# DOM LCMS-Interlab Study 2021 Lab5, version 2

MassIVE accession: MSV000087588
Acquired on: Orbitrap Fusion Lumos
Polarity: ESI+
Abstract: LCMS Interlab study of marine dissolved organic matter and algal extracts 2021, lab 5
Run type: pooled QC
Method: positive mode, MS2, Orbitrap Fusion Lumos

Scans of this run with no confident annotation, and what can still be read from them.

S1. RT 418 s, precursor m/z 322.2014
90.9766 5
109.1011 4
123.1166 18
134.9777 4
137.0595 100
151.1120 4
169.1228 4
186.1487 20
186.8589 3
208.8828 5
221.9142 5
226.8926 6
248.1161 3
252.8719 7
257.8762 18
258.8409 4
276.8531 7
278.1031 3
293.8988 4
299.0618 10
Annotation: Likely formula C18H27NO4 ([M+H]+, ion C18H28NO4+). Class: Phenols. This scan alone may not settle the call.

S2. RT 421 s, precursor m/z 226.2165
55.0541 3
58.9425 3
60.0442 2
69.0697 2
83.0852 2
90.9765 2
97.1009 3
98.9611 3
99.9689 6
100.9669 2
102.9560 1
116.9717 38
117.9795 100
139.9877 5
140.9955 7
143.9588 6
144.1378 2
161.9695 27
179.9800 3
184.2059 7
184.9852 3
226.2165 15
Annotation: Tentative composition C14H28NO+. This spectrum alone may not be enough to confirm it. Some main peaks are unassigned, so the spectrum may be mixed.

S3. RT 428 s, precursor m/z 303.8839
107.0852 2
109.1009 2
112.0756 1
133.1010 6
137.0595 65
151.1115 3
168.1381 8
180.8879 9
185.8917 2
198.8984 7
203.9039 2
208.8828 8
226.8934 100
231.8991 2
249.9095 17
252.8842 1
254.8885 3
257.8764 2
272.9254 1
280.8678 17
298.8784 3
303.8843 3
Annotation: Likely inorganic or metal-containing ion. This scan alone may not settle the call.

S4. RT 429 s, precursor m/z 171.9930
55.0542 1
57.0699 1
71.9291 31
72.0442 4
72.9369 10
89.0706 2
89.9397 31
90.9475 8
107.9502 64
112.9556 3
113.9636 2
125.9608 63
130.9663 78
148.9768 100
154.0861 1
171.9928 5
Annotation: Likely inorganic or metal-containing ion.

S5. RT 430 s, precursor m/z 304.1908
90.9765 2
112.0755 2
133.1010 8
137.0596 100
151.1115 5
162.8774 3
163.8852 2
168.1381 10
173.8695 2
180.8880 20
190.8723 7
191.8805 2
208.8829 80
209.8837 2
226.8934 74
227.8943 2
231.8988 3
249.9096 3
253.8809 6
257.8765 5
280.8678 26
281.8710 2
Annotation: Low-mass fragments fit 168.1381 C10H18NO+, 137.0596 C8H9O2+, 133.1010 C10H13+.

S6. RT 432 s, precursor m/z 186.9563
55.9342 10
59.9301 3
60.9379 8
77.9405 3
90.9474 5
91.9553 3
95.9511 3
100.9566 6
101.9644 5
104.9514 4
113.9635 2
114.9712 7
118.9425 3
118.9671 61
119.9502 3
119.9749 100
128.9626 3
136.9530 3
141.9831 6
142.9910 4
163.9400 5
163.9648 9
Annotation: Likely inorganic or metal-containing ion.

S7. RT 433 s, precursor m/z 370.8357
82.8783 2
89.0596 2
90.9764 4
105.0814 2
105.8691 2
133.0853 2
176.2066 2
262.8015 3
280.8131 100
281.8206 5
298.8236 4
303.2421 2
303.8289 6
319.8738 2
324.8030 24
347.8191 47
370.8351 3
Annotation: Likely inorganic or metal-containing ion.

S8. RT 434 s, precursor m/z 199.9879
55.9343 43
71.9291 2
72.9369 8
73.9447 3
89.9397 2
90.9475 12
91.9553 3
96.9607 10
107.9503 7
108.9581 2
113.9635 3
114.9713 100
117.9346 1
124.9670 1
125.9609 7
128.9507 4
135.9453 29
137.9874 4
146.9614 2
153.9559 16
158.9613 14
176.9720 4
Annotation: Likely inorganic or metal-containing ion.

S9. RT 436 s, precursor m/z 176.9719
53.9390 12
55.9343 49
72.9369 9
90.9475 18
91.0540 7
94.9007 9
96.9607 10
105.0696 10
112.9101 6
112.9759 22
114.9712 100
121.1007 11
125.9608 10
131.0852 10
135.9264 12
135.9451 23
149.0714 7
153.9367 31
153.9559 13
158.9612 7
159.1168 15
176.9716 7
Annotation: Likely inorganic or metal-containing ion.

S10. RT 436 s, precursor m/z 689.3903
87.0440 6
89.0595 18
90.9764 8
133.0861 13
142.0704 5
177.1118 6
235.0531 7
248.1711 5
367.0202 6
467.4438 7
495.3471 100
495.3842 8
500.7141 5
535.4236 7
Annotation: Low-mass fragments fit 133.0861 C6H13O3+, 89.0595 C4H9O2+, 87.0440 C4H7O2+. Possible markers: 89.0595 (polyethylene glycol unit).

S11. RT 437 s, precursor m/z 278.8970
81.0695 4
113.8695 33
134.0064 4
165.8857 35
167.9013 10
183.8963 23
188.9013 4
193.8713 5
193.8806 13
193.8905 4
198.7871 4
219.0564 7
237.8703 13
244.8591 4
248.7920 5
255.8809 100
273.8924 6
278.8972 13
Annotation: Likely inorganic or metal-containing ion.

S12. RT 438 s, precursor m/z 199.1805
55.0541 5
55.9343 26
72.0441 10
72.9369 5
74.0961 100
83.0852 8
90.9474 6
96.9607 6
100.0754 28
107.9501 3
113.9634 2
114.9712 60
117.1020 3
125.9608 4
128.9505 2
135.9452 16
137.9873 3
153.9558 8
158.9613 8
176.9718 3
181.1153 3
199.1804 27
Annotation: Fragments: 100.0754 C5H10NO+, 83.0852 C6H11+, 74.0961 C4H12N+, 72.0441 C3H6NO+. Likely formula C11H22N2O ([M+H]+, ion C11H23N2O+). Class: Organic carbonic acids and derivatives.

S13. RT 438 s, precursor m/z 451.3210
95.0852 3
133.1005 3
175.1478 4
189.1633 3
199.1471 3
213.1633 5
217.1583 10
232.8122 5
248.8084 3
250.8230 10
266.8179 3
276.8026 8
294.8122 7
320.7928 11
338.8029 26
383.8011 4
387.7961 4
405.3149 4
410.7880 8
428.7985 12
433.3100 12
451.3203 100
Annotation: Neutral losses: H2O to 433.3100, CH2O2 to 405.3149. Fragments: 433.3100 C30H41O2+, 217.1583 C15H21O+. Tentative composition C30H43O3+.

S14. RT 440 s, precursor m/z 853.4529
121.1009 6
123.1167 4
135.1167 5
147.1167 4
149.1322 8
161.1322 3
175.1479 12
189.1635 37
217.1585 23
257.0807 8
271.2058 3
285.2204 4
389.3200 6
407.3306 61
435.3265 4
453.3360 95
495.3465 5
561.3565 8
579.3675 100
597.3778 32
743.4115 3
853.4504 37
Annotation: Low-mass fragments fit 149.1322 C11H17+, 135.1167 C10H15+, 121.1009 C9H13+.

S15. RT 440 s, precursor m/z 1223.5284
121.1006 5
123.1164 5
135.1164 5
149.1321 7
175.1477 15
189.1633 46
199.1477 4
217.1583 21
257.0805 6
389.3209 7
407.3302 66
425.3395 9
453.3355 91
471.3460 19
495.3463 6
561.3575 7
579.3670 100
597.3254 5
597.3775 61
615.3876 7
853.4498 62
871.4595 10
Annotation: Low-mass fragments fit 149.1321 C11H17+, 135.1164 C10H15+, 123.1164 C9H15+, 121.1006 C9H13+.

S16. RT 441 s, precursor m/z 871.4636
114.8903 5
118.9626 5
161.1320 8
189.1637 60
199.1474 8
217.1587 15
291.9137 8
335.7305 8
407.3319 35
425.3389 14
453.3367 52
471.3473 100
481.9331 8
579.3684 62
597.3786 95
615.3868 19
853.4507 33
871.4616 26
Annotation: Neutral losses: H2O to 853.4507. Low-mass fragments fit 161.1320 C12H17+.

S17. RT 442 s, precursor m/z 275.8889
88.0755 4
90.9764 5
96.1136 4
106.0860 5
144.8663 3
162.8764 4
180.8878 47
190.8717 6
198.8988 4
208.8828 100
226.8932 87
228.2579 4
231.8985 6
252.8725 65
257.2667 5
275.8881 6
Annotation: Likely inorganic or metal-containing ion.

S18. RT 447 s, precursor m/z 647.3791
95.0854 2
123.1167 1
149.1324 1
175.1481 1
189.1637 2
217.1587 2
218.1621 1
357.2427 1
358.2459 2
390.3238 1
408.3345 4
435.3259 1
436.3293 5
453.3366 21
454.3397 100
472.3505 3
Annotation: Tentative composition C36H55O10+.

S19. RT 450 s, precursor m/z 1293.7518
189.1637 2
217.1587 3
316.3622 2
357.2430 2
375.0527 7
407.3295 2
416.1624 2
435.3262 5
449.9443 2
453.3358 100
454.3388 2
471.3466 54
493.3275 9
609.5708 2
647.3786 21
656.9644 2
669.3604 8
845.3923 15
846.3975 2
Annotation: [2M+H]+ of C36H54O10; a weak lead is CC1(C(=O)O)CCC2(C)CCC3(C)C(=CC(=O)C4C5(C)CCC(OC6OC(C(=O)O)C(O)C(O)C6O)C(C)(C)C5CCC43C)C2C1 or something close to it. This ion alone may not settle the call.

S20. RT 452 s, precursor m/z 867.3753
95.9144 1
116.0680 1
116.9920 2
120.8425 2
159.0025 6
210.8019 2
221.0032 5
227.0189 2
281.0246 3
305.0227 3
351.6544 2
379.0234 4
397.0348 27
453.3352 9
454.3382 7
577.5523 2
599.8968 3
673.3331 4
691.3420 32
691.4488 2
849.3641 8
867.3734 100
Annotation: Neutral losses: H2O to 849.3641, C6H8O6 to 691.3420.

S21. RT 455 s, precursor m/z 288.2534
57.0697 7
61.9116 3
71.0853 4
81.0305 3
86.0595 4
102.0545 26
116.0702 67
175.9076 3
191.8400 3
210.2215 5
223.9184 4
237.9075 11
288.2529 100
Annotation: Peaks explained: 116.0702 C5H10NO2+, 102.0545 C4H8NO2+. [M+H]+ of C16H33NO3; probably 2-(dodecylamino)-3-hydroxybutanoic acid, CCCCCCCCCCCCNC(C(=O)O)C(C)O or a near isomer.
Chance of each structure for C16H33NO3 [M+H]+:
  2-(dodecylamino)-3-hydroxybutanoic acid, CCCCCCCCCCCCNC(C(=O)O)C(C)O, p=0.33
  3-[2-hydroxydodecyl(methyl)amino]propanoic acid, CCCCCCCCCCC(O)CN(C)CCC(=O)O, p=0.06
  other, p=0.61

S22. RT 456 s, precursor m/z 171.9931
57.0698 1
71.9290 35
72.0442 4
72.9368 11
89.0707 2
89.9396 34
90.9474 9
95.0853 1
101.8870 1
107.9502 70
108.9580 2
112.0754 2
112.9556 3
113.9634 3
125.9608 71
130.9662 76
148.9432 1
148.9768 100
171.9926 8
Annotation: Likely inorganic or metal-containing ion.
